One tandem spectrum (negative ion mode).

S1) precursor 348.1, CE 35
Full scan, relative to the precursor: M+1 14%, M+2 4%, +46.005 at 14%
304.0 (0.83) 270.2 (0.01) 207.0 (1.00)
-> Tentatively Ampicillin, CC1(C)SC2C(NC(=O)C(N)c3ccccc3)C(=O)N2C1C(=O)O or a related isomer (C16H19N3O4S, [M-H]-). This scan alone may not settle the call. Confidence 0.56. Observed at 1602 s.
Structure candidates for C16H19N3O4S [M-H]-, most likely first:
  Ampicillin, CC1(C)SC2C(NC(=O)C(N)c3ccccc3)C(=O)N2C1C(=O)O, p=56%
  CC1(C)SC2CN(NC(=O)Cc3ccccc3)C(=O)N2C1C(=O)O, p=6%
  Penicillin T, CC1(C)SC2C(NC(=O)Cc3ccc(N)cc3)C(=O)N2C1C(=O)O, p=6%
  cephradine, CC1=C(C(=O)O)N2C(=O)C(NC(=O)C(N)C3=CCC=CC3)C2SC1, p=4%
  something else, p=28%

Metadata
Listed for the study as a whole: Jatropha curcas, blank sample
MS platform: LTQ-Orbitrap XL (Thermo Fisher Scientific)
Sample: dev stage: stage 4; tissue: fruit; organism: Jatropha curcas; isolate: KDRI2022_SE15_JC0004
Title: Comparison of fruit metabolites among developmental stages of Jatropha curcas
